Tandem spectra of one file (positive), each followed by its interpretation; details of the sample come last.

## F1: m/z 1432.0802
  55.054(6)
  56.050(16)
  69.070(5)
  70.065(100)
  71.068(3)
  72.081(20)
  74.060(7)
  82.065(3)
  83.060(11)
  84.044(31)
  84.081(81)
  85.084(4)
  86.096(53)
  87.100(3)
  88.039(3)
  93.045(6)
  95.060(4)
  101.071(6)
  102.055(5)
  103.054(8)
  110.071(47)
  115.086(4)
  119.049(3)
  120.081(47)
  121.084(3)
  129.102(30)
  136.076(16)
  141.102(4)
Fragments with one fitting formula: 120.081 C8H10N+, 110.071 C5H8N3+, 86.096 C5H12N+, 84.081 C5H10N+, 70.065 C4H8N+. Retention 4.9 min.

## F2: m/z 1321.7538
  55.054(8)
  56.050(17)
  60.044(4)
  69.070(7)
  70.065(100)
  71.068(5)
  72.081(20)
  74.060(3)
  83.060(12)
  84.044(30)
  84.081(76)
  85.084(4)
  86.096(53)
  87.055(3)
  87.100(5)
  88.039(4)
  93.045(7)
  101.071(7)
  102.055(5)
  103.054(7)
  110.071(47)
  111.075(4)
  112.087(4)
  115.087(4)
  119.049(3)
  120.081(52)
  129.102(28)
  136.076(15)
Fragments with one fitting formula: 120.081 C8H10N+, 110.071 C5H8N3+, 86.096 C5H12N+, 84.081 C5H10N+, 70.065 C4H8N+. Retention 5.0 min.

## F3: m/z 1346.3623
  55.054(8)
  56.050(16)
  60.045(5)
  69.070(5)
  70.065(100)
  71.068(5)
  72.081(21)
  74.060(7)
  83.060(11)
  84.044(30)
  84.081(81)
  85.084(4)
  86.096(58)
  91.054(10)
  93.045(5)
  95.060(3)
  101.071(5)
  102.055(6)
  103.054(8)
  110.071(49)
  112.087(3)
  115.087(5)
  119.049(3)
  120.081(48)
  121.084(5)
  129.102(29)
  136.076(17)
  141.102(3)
Fragments with one fitting formula: 120.081 C8H10N+, 110.071 C5H8N3+, 86.096 C5H12N+, 84.081 C5H10N+, 70.065 C4H8N+. Retention 5.0 min.

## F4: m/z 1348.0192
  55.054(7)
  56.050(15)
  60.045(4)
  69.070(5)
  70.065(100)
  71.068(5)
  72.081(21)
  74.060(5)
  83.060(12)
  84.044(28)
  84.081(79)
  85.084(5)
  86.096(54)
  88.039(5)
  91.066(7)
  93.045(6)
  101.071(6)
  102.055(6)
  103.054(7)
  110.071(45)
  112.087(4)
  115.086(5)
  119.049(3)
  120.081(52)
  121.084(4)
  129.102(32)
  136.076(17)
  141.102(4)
Fragments with one fitting formula: 120.081 C8H10N+, 110.071 C5H8N3+, 86.096 C5H12N+, 84.081 C5H10N+, 70.065 C4H8N+. Retention 5.0 min.

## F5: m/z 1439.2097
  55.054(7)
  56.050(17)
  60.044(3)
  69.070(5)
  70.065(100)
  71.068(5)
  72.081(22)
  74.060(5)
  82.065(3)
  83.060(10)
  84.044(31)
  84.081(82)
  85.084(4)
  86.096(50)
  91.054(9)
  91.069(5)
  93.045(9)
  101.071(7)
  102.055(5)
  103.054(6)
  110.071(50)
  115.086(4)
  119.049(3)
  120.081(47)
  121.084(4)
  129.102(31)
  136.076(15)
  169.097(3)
Fragments with one fitting formula: 120.081 C8H10N+, 110.071 C5H8N3+, 86.096 C5H12N+, 84.081 C5H10N+, 70.065 C4H8N+. Retention 5.0 min.

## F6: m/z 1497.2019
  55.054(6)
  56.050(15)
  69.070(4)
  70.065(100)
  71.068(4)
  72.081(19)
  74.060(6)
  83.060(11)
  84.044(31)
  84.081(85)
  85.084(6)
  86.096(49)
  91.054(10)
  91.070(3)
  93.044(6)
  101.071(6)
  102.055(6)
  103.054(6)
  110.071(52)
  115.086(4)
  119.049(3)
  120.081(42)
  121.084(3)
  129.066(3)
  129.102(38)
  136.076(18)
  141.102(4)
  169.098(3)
Fragments with one fitting formula: 120.081 C8H10N+, 110.071 C5H8N3+, 86.096 C5H12N+, 84.081 C5H10N+, 70.065 C4H8N+. Retention 5.1 min.

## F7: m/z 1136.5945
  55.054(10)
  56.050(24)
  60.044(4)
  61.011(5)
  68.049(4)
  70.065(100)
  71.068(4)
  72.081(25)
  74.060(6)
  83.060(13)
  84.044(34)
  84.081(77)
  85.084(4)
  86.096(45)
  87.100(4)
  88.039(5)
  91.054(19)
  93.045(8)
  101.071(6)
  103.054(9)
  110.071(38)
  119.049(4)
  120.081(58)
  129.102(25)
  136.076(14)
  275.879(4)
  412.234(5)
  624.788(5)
Fragments with one fitting formula: 120.081 C8H10N+, 110.071 C5H8N3+, 86.096 C5H12N+, 84.081 C5H10N+, 70.065 C4H8N+. Retention 5.1 min.

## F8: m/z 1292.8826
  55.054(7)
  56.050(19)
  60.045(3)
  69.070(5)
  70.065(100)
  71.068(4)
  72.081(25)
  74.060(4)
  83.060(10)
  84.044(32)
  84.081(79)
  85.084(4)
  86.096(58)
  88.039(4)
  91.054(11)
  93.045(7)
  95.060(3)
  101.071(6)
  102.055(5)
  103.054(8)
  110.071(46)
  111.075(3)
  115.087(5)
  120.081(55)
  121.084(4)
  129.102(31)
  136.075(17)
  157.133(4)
Fragments with one fitting formula: 120.081 C8H10N+, 110.071 C5H8N3+, 86.096 C5H12N+, 84.081 C5H10N+, 70.065 C4H8N+. Retention 5.1 min.

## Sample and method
Species: Mus musculus
MS platform: Q Exactive
Extract: 70% methanol
Genotype: Baat knockout
Material: blood serum
Project: BAAT knockout mouse metabolome
